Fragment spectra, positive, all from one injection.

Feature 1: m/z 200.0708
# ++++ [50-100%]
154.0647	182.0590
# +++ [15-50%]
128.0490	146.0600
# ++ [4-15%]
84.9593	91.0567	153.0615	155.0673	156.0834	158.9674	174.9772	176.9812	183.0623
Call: [M+H]+ of C12H9NO2, probably 3-quinolin-2-ylprop-2-enoic acid, O=C(O)C=Cc1ccc2ccccc2n1. Eluted at 3.5 min.
Ranked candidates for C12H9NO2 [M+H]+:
- 3-quinolin-2-ylprop-2-enoic acid, O=C(O)C=Cc1ccc2ccccc2n1 73%
- not listed 27%
Peak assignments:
- 128.0490 C9H6N+ from *c1ccc2ccccc2n1
- 146.0600 C9H8NO+
- 154.0647 C11H8N+
- 182.0590 C12H8NO+

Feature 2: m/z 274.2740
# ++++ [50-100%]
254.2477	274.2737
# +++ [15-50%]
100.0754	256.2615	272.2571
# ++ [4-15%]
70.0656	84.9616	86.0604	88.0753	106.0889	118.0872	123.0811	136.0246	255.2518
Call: Composition C16H36NO2+; not identified further. Eluted at 5.4 min.

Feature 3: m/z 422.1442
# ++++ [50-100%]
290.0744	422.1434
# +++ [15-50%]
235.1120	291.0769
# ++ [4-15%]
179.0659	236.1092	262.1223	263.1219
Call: Ranked ion formulas (unconfirmed): C21H23ClF2N3O2+ (100% of fragment height). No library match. Eluted at 5.9 min.

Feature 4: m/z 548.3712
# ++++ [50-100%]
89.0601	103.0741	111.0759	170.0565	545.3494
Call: Best ion formula, uncertain: C28H55NO7P+. Eluted at 6.8 min.

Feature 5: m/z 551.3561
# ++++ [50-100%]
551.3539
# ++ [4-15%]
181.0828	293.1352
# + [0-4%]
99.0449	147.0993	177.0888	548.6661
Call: Tentatively CCCCCCCCCc1ccc(OCCOCCOCCOCCOCCOCCOCCO)cc1 (C29H52O8, [M+Na]+). Eluted at 7.1 min.
Ranked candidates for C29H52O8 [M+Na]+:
- CCCCCCCCCc1ccc(OCCOCCOCCOCCOCCOCCOCCO)cc1 55%
- not listed 45%
Peak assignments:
- 99.0449 C5H7O2+
- 177.0888 C9H14NaO2+
- 181.0828 C8H14NaO3+
- 293.1352 C14H22NaO5+
- 551.3539 precursor

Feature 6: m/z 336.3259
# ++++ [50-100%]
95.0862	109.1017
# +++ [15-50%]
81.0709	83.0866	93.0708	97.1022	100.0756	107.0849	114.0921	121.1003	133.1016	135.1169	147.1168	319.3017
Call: Composition C22H42NO+; not identified further. Eluted at 8.7 min.
Peak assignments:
- 81.0709 C6H9+
- 83.0866 C6H11+
- 93.0708 C7H9+
- 95.0862 C7H11+
- 97.1022 C7H13+
- 100.0756 C5H10NO+
- 107.0849 C8H11+
- 109.1017 C8H13+
- 114.0921 C6H12NO+
- 121.1003 C9H13+
- 133.1016 C10H13+
- 135.1169 C10H15+
- 147.1168 C11H15+

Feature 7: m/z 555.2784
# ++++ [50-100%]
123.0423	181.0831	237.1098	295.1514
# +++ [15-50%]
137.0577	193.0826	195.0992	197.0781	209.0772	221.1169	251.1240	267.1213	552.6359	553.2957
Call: Ranked ion formulas (unconfirmed): C26H44NaO11+ (82% of fragment height). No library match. Eluted at 11.4 min.

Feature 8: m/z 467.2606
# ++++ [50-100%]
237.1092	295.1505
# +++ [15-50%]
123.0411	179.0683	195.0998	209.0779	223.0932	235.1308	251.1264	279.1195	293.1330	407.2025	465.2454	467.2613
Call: No formula scored well. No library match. Eluted at 11.6 min.

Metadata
Species: Ceratotherium simum simum
Mass spectrometer: maXis
Preparation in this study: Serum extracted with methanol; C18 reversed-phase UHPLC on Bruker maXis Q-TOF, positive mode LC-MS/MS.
Treatment: undigested
Material: serum
Extract: methanol
Title: SD Zoo - Rhino serum - 2020
Repository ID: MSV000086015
